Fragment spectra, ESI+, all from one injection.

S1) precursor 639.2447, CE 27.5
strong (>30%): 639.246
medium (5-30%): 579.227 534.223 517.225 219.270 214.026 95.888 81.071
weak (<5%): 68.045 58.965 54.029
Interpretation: Best ion formula, uncertain: C35H35N4O8+.

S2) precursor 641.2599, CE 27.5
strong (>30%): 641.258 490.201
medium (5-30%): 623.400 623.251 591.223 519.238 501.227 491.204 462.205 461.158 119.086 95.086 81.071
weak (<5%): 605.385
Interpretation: Mass differences fit H2O to 623.251. Formula candidates: C34H41O12+ (score 0.84, explains 82%); C35H37N4O8+ (score 0.12, explains 88%). The first would be C34H40O12 as [M+H]+. Assuming C34H41O12+: main product ions: 623.251 C34H39O11+, 591.223 C33H35O10+, 519.238 C31H35O7+, 501.227 C31H33O6+, 461.158 C27H25O7+, 119.086 C9H11+, 95.086 C7H11+, 81.071 C6H9+.

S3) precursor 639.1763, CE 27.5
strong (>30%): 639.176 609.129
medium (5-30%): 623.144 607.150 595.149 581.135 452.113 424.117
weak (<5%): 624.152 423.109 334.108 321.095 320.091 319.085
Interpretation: Mass differences fit CH4O to 607.150. Formula candidates: C38H27N2O8+ (score 0.10, explains 93%).

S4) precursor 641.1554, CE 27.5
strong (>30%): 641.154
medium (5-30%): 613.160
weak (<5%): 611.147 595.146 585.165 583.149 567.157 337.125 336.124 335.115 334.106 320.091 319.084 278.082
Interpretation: Mass differences fit CO to 613.160, CH2O to 611.147. Formula candidates: C37H25N2O9+ (score 0.36, explains 93%).

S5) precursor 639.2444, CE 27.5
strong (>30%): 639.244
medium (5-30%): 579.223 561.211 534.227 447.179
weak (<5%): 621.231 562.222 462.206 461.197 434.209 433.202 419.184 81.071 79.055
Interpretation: Best ion formula, uncertain: C35H35N4O8+. The call may need more than this one scan. Estimated probability 0.54.
Assigned peaks: 79.055 C6H7+; 81.071 C6H9+; 447.179 C27H27O6+; 462.206 C31H28NO3+; 579.223 C33H31N4O6+; 639.244 C35H35N4O8+ precursor

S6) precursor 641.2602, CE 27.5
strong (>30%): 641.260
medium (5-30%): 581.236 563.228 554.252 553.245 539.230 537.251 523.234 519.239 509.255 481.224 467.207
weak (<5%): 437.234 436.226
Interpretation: C35H37N4O8+; most likely C35H36N4O8 as [M+H]+. No structure assigned. Class: Tetrapyrroles and derivatives. Estimated probability 0.86.
Assigned peaks: 436.226 C30H30NO2+; 539.230 C31H31N4O5+; 553.245 C32H33N4O5+; 563.228 C33H31N4O5+; 641.260 C35H37N4O8+ precursor

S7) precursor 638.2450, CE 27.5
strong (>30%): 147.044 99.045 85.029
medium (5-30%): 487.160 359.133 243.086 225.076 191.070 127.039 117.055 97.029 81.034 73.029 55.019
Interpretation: Best ion formula, uncertain: C30H40NO14+. Estimated probability 0.84.
Assigned peaks: 55.019 C3H3O+; 73.029 C3H5O2+; 81.034 C5H5O+; 85.029 C4H5O2+; 97.029 C5H5O2+; 99.045 C5H7O2+; 117.055 C5H9O3+; 127.039 C6H7O3+; 147.044 C9H7O2+; 191.070 C11H11O3+; 225.076 C11H13O5+; 243.086 C11H15O6+; 359.133 C16H23O9+; 487.160 C25H27O10+

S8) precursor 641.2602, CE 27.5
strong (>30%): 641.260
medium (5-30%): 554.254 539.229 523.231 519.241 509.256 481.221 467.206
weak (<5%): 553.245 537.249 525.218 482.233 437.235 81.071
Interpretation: C35H37N4O8+; most likely C35H36N4O8 as [M+H]+. No structure assigned. Class: Tetrapyrroles and derivatives. Estimated probability 0.85.
Assigned peaks: 81.071 C6H9+; 437.235 C28H29N4O+; 482.233 C31H32NO4+; 509.256 C31H33N4O3+; 539.229 C31H31N4O5+; 553.245 C32H33N4O5+; 554.254 C34H36NO6+; 641.260 C35H37N4O8+ precursor

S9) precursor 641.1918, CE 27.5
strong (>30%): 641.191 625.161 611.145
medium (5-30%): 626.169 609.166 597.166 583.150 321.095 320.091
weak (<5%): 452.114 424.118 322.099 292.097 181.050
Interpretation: Best ion formula, uncertain: C38H29N2O8+. Estimated probability 0.66.
Chance of each structure for C38H28N2O8 [M+H]+: Bipowinone, COC1=Cc2ccnc3c(-c4c5cc(OC)c(OC)cc5c5c6c(ccnc46)C=C(OC)C5=O)c4cc(OC)c(OC)cc4c(c23)C1=O, p=0.22; COC1=CC2=C3C=c4ccc5c(c4=CN3CCC2=C(C2=C3CCN4C=c6c7c(ccc6=CC4=C3C=C(OC)C2=O)OCO7)C1=O)OCO5 (in silico), p=0.03; other, p=0.75
Assigned peaks: 181.050 C9H9O4+; 320.091 C19H14NO4+; 452.114 C27H18NO6+; 583.150 C35H23N2O7+; 597.166 C36H25N2O7+; 609.166 C37H25N2O7+; 611.145 C36H23N2O8+; 625.161 C37H25N2O8+; 626.169 C37H26N2O8+•; 641.191 C38H29N2O8+ precursor

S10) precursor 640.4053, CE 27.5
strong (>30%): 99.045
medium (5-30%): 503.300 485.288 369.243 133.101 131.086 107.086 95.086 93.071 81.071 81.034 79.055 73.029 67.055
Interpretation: C34H58NO10+; most likely C34H54O10 as [M+NH4]+. No structure assigned. Estimated probability 0.82.
Assigned peaks: 67.055 C5H7+; 73.029 C3H5O2+; 79.055 C6H7+; 81.034 C5H5O+; 81.071 C6H9+; 93.071 C7H9+; 95.086 C7H11+; 99.045 C5H7O2+; 107.086 C8H11+; 131.086 C10H11+; 133.101 C10H13+

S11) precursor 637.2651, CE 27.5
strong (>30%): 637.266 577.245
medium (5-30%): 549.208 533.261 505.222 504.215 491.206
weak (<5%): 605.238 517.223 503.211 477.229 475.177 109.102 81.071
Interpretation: C36H37N4O7+; most likely C36H36N4O7 as [M+H]+. No structure assigned. Class: Tetrapyrroles and derivatives. Estimated probability 0.74.
Assigned peaks: 491.206 C29H31O7+; 577.245 C34H33N4O5+; 605.238 C35H33N4O6+; 637.266 C36H37N4O7+ precursor

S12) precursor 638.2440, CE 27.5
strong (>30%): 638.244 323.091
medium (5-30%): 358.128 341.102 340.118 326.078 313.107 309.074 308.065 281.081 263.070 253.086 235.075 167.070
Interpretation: Best ion formula, uncertain: C30H40NO14+. Estimated probability 0.60.
Assigned peaks: 167.070 C9H11O3+; 235.075 C16H11O2+; 253.086 C16H13O3+; 263.070 C17H11O3+; 281.081 C17H13O4+; 313.107 C18H17O5+; 323.091 C19H15O5+; 326.078 C18H14O6+•; 340.118 C19H18NO5+; 341.102 C19H17O6+; 358.128 C19H20NO6+; 638.244 C30H40NO14+ precursor

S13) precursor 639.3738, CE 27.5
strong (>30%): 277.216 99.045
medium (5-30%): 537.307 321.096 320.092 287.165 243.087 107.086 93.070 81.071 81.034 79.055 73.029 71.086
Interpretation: Best ion formula, uncertain: C34H55O11+. Estimated probability 0.77.
Assigned peaks: 71.086 C5H11+; 73.029 C3H5O2+; 79.055 C6H7+; 81.034 C5H5O+; 81.071 C6H9+; 93.070 C7H9+; 99.045 C5H7O2+; 107.086 C8H11+; 243.087 C11H15O6+; 277.216 C18H29O2+; 287.165 C18H23O3+; 321.096 C16H17O7+; 537.307 C29H45O9+

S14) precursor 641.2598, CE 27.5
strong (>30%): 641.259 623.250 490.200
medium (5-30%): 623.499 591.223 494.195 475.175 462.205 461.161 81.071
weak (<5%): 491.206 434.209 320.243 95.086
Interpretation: Mass differences fit H2O to 623.250. Formula candidates: C35H37N4O8+ (score 0.23, explains 87%).

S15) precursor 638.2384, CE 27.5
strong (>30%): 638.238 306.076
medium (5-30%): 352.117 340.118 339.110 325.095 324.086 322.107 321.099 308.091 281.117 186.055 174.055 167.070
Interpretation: Formula candidates: C37H36NO9+ (score 0.49, explains 100%).

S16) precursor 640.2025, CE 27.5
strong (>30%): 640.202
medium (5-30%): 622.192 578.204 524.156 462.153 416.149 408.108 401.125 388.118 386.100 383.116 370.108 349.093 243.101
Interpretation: Mass differences fit H2O to 622.192. Formula candidates: C32H34NO13+ (score 0.79, explains 100%). Assuming C32H34NO13+: fragments: 622.192 C32H32NO12+, 578.204 C31H32NO10+, 524.156 C27H26NO10+, 416.149 C25H22NO5+, 408.108 C22H18NO7+, 401.125 C21H21O8+, 388.118 C23H18NO5+, 370.108 C23H16NO4+, 349.093 C17H17O8+, 243.101 C15H15O3+.

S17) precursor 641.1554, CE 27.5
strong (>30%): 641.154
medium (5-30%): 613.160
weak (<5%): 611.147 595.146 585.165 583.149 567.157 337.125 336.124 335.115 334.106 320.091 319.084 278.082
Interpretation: Mass differences fit CO to 613.160, CH2O to 611.147. Formula candidates: C37H25N2O9+ (score 0.36, explains 93%).

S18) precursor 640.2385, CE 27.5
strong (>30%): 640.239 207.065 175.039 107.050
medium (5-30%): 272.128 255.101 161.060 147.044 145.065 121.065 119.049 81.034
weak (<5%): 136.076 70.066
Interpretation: Formula candidates: C33H38NO12+ (score 0.66, explains 94%). Assuming C33H38NO12+: peaks explained: 272.128 C16H18NO3+, 255.101 C16H15O3+, 207.065 C11H11O4+, 175.039 C10H7O3+, 161.060 C10H9O2+, 147.044 C9H7O2+, 145.065 C10H9O+, 136.076 C8H10NO+, 121.065 C8H9O+, 119.049 C8H7O+, 107.050 C7H7O+, 81.034 C5H5O+, 70.066 C4H8N+.

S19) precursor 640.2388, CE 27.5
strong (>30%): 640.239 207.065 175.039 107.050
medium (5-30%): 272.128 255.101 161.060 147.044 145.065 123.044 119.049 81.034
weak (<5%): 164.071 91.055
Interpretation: Formula candidates: C33H38NO12+ (score 0.53, explains 94%). Assuming C33H38NO12+: main product ions: 272.128 C16H18NO3+, 255.101 C16H15O3+, 207.065 C11H11O4+, 175.039 C10H7O3+, 161.060 C10H9O2+, 147.044 C9H7O2+, 145.065 C10H9O+, 123.044 C7H7O2+, 119.049 C8H7O+, 107.050 C7H7O+, 91.055 C7H7+, 81.034 C5H5O+.

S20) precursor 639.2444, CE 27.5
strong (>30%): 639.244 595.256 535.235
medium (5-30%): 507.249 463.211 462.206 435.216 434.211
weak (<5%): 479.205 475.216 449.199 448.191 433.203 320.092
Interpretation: Mass differences fit CO2 to 595.256, C6H8O6 to 463.211.

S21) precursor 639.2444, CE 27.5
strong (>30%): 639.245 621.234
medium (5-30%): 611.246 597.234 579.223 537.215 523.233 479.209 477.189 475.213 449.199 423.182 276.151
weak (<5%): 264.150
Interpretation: Best ion formula, uncertain: C35H35N4O8+. The call may need more than this one scan. Estimated probability 0.73.
Assigned peaks: 264.150 C17H18N3+; 276.151 C18H18N3+; 579.223 C33H31N4O6+; 597.234 C33H33N4O7+; 621.234 C35H33N4O7+; 639.245 C35H35N4O8+ precursor

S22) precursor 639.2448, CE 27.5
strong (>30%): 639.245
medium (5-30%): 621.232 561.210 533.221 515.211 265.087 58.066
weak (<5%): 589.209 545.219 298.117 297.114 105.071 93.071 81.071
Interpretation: C35H35N4O8+; most likely C35H34N4O8 as [M+H]+. No structure assigned. Class: Tetrapyrroles and derivatives. Estimated probability 0.84.
Chance of each structure for C35H34N4O8 [M+H]+: C=Cc1c(C)c2cc3nc(c4c5[nH]c(cc6nc(cc1[nH]2)C(C)(O)C6(O)CC)c(C)c5C(=O)C4(O)C(=O)OC)C(C=CC(=O)O)=C3C (in silico), p=0.08; CCC1=C(C)c2cc3[nH]c(cc4nc(c5c6[nH]c(cc1n2)c(C)c6C(=O)C5(O)C(=O)OC)C(C=CC(=O)O)=C4C)c(C)c3C(O)CO (in silico), p=0.07; other, p=0.85
Assigned peaks: 58.066 C3H8N+; 81.071 C6H9+; 93.071 C7H9+; 105.071 C8H9+; 265.087 C17H13O3+; 297.114 C19H13N4+; 298.117 C13H18N2O6+•; 515.211 C34H29NO4+•; 561.210 C30H31N3O8+•; 589.209 C34H29N4O6+; 639.245 C35H35N4O8+ precursor

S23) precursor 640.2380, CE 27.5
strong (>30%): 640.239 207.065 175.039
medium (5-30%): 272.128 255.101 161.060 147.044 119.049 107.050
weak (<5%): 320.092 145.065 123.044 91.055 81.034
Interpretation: Small ions: 123.044 C7H7O2+, 107.050 C7H7O+. Formula candidates: C33H38NO12+ (score 0.42, explains 89%).

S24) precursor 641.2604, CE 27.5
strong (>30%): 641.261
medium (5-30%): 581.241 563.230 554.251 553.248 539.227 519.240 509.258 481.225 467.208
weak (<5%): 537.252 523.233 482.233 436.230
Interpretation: C35H37N4O8+; most likely C35H36N4O8 as [M+H]+. No structure assigned. Class: Tetrapyrroles and derivatives. Estimated probability 0.86.
Assigned peaks: 482.233 C31H32NO4+; 509.258 C33H35NO4+•; 553.248 C34H35NO6+•; 563.230 C33H31N4O5+; 581.241 C33H33N4O6+; 641.261 C35H37N4O8+ precursor

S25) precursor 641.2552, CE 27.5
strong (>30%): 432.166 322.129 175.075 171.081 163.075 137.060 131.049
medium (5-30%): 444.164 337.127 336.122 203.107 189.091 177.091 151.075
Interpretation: Formula candidates: C29H41N2O14+ (score 0.52, explains 100%). Assuming C29H41N2O14+: peaks explained: 444.164 C23H26NO8+, 432.166 C22H26NO8+, 337.127 C17H21O7+, 336.122 C20H18NO4+, 322.129 C16H20NO6+, 203.107 C13H15O2+, 189.091 C12H13O2+, 177.091 C11H13O2+, 175.075 C11H11O2+, 171.081 C12H11O+, 163.075 C10H11O2+, 151.075 C9H11O2+, 137.060 C8H9O2+, 131.049 C9H7O+.

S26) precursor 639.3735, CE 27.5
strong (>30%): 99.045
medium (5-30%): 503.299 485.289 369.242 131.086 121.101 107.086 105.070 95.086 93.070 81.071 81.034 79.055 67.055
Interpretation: Best ion formula, uncertain: C34H55O11+. Estimated probability 0.84.
Assigned peaks: 67.055 C5H7+; 79.055 C6H7+; 81.034 C5H5O+; 81.071 C6H9+; 93.070 C7H9+; 95.086 C7H11+; 99.045 C5H7O2+; 105.070 C8H9+; 107.086 C8H11+; 121.101 C9H13+; 131.086 C10H11+; 369.242 C24H33O3+; 503.299 C29H43O7+

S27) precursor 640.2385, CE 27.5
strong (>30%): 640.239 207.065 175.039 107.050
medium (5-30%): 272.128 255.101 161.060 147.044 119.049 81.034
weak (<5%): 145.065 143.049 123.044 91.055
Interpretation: Formula candidates: C33H38NO12+ (score 0.50, explains 98%). Assuming C33H38NO12+: fragments: 272.128 C16H18NO3+, 255.101 C16H15O3+, 207.065 C11H11O4+, 175.039 C10H7O3+, 161.060 C10H9O2+, 147.044 C9H7O2+, 145.065 C10H9O+, 123.044 C7H7O2+, 119.049 C8H7O+, 107.050 C7H7O+, 91.055 C7H7+, 81.034 C5H5O+.

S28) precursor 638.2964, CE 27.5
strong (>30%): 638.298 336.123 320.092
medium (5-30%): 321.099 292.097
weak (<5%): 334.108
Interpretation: Formula candidates: C35H44NO10+ (score 0.39, explains 97%).

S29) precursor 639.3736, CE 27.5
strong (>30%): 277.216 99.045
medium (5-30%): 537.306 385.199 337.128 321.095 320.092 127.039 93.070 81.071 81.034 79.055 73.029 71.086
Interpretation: Best ion formula, uncertain: C34H55O11+. Estimated probability 0.77.
Assigned peaks: 71.086 C5H11+; 73.029 C3H5O2+; 79.055 C6H7+; 81.034 C5H5O+; 81.071 C6H9+; 93.070 C7H9+; 99.045 C5H7O2+; 127.039 C6H7O3+; 277.216 C18H29O2+; 337.128 C17H21O7+; 537.306 C29H45O9+

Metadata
Study organism: Coptis chinensis
Acquired on: Q Exactive
Data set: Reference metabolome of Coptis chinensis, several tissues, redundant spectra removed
